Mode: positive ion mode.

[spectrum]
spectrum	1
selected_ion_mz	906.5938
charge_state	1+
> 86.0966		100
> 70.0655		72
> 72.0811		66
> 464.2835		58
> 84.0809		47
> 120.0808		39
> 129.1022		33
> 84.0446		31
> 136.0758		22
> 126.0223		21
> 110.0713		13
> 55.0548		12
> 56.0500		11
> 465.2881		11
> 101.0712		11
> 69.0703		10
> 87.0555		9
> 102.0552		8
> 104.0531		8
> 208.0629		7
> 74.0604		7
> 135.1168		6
Low-mass fragments fit 136.0758 C8H10NO+, 135.1168 C10H15+, 129.1022 C6H13N2O+, 120.0808 C8H10N+, 110.0713 C5H8N3+, 102.0552 C4H8NO2+, 101.0712 C4H9N2O+, 87.0555 C3H7N2O+, 86.0966 C5H12N+, 84.0809 C5H10N+, 84.0446 C4H6NO+, 74.0604 C3H8NO+, 72.0811 C4H10N+, 70.0655 C4H8N+, 69.0703 C5H9+, 56.0500 C3H6N+, 55.0548 C4H7+. Commonly read as 136.0758 (tyrosine immonium), 120.0808 (phenylalanine immonium), 86.0966 (leucine or isoleucine immonium), though other structures fit. Formula: undetermined. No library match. Eluted at 4.6 min.

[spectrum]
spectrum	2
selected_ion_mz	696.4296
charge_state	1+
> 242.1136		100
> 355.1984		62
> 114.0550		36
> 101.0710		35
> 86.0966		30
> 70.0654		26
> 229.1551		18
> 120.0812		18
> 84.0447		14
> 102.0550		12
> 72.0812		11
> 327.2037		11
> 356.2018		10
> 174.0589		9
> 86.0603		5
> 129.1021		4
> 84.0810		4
Ion formula probably C33H58N7O9+. Eluted at 3.9 min.
Peak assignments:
70.0654 = C4H8N+
72.0812 = C4H10N+
84.0447 = C4H6NO+
84.0810 = C5H10N+
86.0603 = C4H8NO+
86.0966 = C5H12N+
101.0710 = C4H9N2O+
102.0550 = C4H8NO2+
114.0550 = C5H8NO2+
120.0812 = C8H10N+
129.1021 = C6H13N2O+
229.1551 = C11H21N2O3+
242.1136 = C10H16N3O4+
327.2037 = C15H27N4O4+
355.1984 = C16H27N4O5+

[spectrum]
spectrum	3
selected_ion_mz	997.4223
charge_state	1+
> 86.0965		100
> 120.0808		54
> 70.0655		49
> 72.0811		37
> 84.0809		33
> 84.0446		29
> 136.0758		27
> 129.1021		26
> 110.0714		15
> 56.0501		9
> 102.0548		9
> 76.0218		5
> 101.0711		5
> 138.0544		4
Low-mass fragments fit 136.0758 C8H10NO+, 129.1021 C6H13N2O+, 120.0808 C8H10N+, 110.0714 C5H8N3+, 102.0548 C4H8NO2+, 86.0965 C5H12N+, 84.0809 C5H10N+, 84.0446 C4H6NO+, 72.0811 C4H10N+, 70.0655 C4H8N+, 56.0501 C3H6N+. Commonly read as 136.0758 (tyrosine immonium), 120.0808 (phenylalanine immonium), 86.0965 (leucine or isoleucine immonium), though other structures fit. Formula: undetermined. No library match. Eluted at 5.1 min.

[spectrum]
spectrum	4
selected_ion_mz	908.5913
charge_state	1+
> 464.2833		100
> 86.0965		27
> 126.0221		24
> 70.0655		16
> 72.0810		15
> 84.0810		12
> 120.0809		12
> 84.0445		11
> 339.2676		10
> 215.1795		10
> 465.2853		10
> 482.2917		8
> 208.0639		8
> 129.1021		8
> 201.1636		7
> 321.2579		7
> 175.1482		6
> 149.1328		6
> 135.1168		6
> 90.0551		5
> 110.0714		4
Low-mass fragments fit 149.1328 C11H17+, 135.1168 C10H15+, 129.1021 C6H13N2O+, 120.0809 C8H10N+, 90.0551 C3H8NO2+, 86.0965 C5H12N+, 84.0810 C5H10N+, 84.0445 C4H6NO+, 72.0810 C4H10N+, 70.0655 C4H8N+. Commonly read as 86.0965 (leucine or isoleucine immonium), 70.0655 (proline immonium), though other structures fit. Formula: undetermined. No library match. Eluted at 5.0 min.

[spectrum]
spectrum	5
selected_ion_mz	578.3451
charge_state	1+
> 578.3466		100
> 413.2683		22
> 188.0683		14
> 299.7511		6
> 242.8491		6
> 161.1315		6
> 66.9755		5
[M+Na]+ of C33H49NO6; probably Phe-CA, CC(CCC(=O)NC(Cc1ccccc1)C(=O)O)C1CCC2C3C(O)CC4CC(O)CCC4(C)C3CC(O)C12C or a near isomer. Class: Steroids and steroid derivatives. Eluted at 5.3 min.
Chance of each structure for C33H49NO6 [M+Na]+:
Phe-CA, CC(CCC(=O)NC(Cc1ccccc1)C(=O)O)C1CCC2C3C(O)CC4CC(O)CCC4(C)C3CC(O)C12C (25%)
CC(CCC(=O)NCC(=O)OCc1ccccc1)C1CCC2C3C(O)CC4CC(O)CCC4(C)C3CC(O)C12C (11%)
COC(=O)C(NC(=O)CCC(C)C1CCC2C3C(O)CC4CC(O)CCC4(C)C3CC(O)C12C)c1ccccc1 (7%)
Phe-gMCA, CC(CCC(=O)NC(Cc1ccccc1)C(=O)O)C1CCC2C3C(O)C(O)C4CC(O)CCC4(C)C3CCC12C (in silico) (3%)
none of these (54%)
Peak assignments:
188.0683 = C9H11NNaO2+
413.2683 = C26H37O4+
578.3466 = precursor

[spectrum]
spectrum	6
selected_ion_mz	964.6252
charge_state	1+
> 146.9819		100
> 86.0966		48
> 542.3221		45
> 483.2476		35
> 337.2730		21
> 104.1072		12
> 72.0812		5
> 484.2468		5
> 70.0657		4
Low-mass fragments fit 104.1072 C5H14NO+, 86.0966 C5H12N+, 72.0812 C4H10N+. Commonly read as 86.0966 (leucine or isoleucine immonium), though other structures fit. Formula: undetermined. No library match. Eluted at 5.9 min.

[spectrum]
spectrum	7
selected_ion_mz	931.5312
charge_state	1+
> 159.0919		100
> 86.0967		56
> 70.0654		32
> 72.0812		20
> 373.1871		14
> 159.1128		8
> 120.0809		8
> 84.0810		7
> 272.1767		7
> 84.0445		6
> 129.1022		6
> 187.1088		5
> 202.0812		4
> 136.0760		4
Low-mass fragments fit 159.1128 C7H15N2O2+, 159.0919 C10H11N2+, 129.1022 C6H13N2O+, 120.0809 C8H10N+, 86.0967 C5H12N+, 84.0810 C5H10N+, 84.0445 C4H6NO+, 72.0812 C4H10N+, 70.0654 C4H8N+. Commonly read as 159.0919 (tryptophan immonium), 86.0967 (leucine or isoleucine immonium), 70.0654 (proline immonium), though other structures fit. Formula: undetermined. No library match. Eluted at 3.9 min.

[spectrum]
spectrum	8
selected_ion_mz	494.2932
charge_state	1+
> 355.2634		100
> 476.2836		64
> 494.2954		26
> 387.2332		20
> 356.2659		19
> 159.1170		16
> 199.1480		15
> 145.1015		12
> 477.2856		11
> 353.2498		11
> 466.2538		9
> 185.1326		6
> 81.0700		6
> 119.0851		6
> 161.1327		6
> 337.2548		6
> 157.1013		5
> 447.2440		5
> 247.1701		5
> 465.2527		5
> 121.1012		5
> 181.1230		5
Neutral losses: H2O to 476.2836. Low-mass fragments fit 161.1327 C12H17+, 159.1170 C12H15+, 157.1013 C12H13+, 145.1015 C11H13+, 121.1012 C9H13+, 119.0851 C9H11+, 81.0700 C6H9+. Formula: undetermined. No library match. Eluted at 4.9 min.

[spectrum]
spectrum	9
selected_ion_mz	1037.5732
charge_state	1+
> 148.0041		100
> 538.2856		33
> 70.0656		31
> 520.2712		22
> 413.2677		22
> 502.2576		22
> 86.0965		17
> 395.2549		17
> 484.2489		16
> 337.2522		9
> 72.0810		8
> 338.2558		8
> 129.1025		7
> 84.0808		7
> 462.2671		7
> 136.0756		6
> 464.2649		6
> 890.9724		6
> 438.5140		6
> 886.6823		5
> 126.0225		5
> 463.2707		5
Low-mass fragments fit 136.0756 C8H10NO+, 129.1025 C6H13N2O+, 86.0965 C5H12N+, 84.0808 C5H10N+, 72.0810 C4H10N+, 70.0656 C4H8N+. Commonly read as 86.0965 (leucine or isoleucine immonium), 70.0656 (proline immonium), though other structures fit. Formula: undetermined. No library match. Eluted at 4.1 min.

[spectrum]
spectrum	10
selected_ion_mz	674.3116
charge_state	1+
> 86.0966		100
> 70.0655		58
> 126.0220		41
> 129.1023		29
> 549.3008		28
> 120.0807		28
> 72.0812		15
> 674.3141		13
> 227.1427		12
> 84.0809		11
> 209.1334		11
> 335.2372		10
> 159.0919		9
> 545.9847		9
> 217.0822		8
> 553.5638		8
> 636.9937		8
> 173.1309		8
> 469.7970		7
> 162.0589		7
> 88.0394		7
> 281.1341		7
Low-mass fragments fit 159.0919 C10H11N2+, 129.1023 C6H13N2O+, 120.0807 C8H10N+, 88.0394 C3H6NO2+, 86.0966 C5H12N+, 84.0809 C5H10N+, 72.0812 C4H10N+, 70.0655 C4H8N+. Commonly read as 120.0807 (phenylalanine immonium), 86.0966 (leucine or isoleucine immonium), 70.0655 (proline immonium), though other structures fit. Formula: undetermined. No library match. Eluted at 4.0 min.

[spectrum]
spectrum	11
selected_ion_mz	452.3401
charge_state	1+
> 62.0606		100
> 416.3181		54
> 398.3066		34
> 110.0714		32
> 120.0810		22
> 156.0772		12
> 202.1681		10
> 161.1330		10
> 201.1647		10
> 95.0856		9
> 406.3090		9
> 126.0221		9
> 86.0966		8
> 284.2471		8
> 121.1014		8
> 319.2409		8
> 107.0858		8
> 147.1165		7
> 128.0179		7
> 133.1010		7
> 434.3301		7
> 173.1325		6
Low-mass fragments fit 173.1325 C13H17+, 161.1330 C12H17+, 156.0772 C6H10N3O2+, 147.1165 C11H15+, 133.1010 C10H13+, 121.1014 C9H13+, 120.0810 C8H10N+, 110.0714 C5H8N3+, 107.0858 C8H11+, 95.0856 C7H11+, 86.0966 C5H12N+, 62.0606 C2H8NO+. Commonly read as 120.0810 (phenylalanine immonium), 110.0714 (histidine immonium), though other structures fit. Formula: undetermined. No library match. Eluted at 4.1 min.

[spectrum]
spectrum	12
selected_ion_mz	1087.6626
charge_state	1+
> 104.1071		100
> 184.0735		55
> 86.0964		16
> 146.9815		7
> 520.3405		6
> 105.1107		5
Low-mass fragments fit 104.1071 C5H14NO+, 86.0964 C5H12N+. Commonly read as 104.1071 (choline), though other structures fit. Formula: undetermined. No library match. Eluted at 6.0 min.

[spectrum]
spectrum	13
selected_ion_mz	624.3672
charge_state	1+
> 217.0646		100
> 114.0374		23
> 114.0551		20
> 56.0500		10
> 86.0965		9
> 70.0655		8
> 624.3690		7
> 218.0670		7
Low-mass fragments fit 114.0551 C5H8NO2+, 86.0965 C5H12N+, 70.0655 C4H8N+, 56.0500 C3H6N+. Formula: undetermined. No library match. Eluted at 4.4 min.

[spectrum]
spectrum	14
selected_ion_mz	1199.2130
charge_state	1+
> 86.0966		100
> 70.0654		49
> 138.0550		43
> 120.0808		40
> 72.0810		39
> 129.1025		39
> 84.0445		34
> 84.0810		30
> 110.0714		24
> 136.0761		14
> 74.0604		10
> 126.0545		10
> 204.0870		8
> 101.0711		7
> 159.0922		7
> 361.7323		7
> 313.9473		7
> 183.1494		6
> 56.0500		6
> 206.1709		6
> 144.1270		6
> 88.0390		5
Low-mass fragments fit 159.0922 C10H11N2+, 138.0550 C7H8NO2+, 136.0761 C8H10NO+, 129.1025 C6H13N2O+, 120.0808 C8H10N+, 110.0714 C5H8N3+, 101.0711 C4H9N2O+, 88.0390 C3H6NO2+, 86.0966 C5H12N+, 84.0810 C5H10N+, 84.0445 C4H6NO+, 74.0604 C3H8NO+, 72.0810 C4H10N+, 70.0654 C4H8N+, 56.0500 C3H6N+. Commonly read as 120.0808 (phenylalanine immonium), 110.0714 (histidine immonium), 86.0966 (leucine or isoleucine immonium), though other structures fit. Formula: undetermined. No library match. Eluted at 5.1 min.

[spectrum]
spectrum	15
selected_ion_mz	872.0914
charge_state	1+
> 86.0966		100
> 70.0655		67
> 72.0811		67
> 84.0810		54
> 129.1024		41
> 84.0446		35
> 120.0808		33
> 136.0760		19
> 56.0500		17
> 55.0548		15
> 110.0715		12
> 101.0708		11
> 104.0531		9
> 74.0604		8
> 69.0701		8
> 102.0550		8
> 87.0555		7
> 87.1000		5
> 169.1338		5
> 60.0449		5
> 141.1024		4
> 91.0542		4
Low-mass fragments fit 169.1338 C9H17N2O+, 136.0760 C8H10NO+, 129.1024 C6H13N2O+, 120.0808 C8H10N+, 110.0715 C5H8N3+, 102.0550 C4H8NO2+, 101.0708 C4H9N2O+, 87.0555 C3H7N2O+, 86.0966 C5H12N+, 84.0810 C5H10N+, 84.0446 C4H6NO+, 74.0604 C3H8NO+, 72.0811 C4H10N+, 70.0655 C4H8N+, 69.0701 C5H9+, 56.0500 C3H6N+, 55.0548 C4H7+. Commonly read as 136.0760 (tyrosine immonium), 120.0808 (phenylalanine immonium), 86.0966 (leucine or isoleucine immonium), though other structures fit. Formula: undetermined. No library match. Eluted at 4.6 min.

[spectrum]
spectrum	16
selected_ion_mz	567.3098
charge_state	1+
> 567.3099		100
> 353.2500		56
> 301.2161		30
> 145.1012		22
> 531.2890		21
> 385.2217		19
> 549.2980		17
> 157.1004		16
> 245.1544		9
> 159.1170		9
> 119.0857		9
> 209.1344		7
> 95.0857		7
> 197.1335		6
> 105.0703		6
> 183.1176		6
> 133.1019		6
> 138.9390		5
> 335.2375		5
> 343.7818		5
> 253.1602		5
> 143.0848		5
Ion formula probably C29H47N2O7S+. Eluted at 4.6 min.
Peak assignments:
95.0857 = C7H11+
105.0703 = C8H9+
119.0857 = C9H11+
133.1019 = C10H13+
143.0848 = C11H11+
145.1012 = C11H13+
157.1004 = C12H13+
159.1170 = C12H15+
183.1176 = C14H15+
197.1335 = C15H17+
245.1544 = C16H21O2+
301.2161 = C20H29O2+
353.2500 = C21H37O2S+
385.2217 = C20H33O7+
531.2890 = C29H43N2O5S+
549.2980 = C29H45N2O6S+
567.3099 = precursor

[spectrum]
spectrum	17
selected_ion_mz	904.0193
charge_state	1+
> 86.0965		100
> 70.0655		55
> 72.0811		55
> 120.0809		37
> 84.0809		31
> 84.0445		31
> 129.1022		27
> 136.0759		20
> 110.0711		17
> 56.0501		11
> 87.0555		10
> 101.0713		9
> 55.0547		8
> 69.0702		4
Low-mass fragments fit 136.0759 C8H10NO+, 129.1022 C6H13N2O+, 120.0809 C8H10N+, 110.0711 C5H8N3+, 101.0713 C4H9N2O+, 87.0555 C3H7N2O+, 86.0965 C5H12N+, 84.0809 C5H10N+, 84.0445 C4H6NO+, 72.0811 C4H10N+, 70.0655 C4H8N+, 56.0501 C3H6N+, 55.0547 C4H7+. Commonly read as 136.0759 (tyrosine immonium), 120.0809 (phenylalanine immonium), 110.0711 (histidine immonium), though other structures fit. Formula: undetermined. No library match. Eluted at 4.7 min.
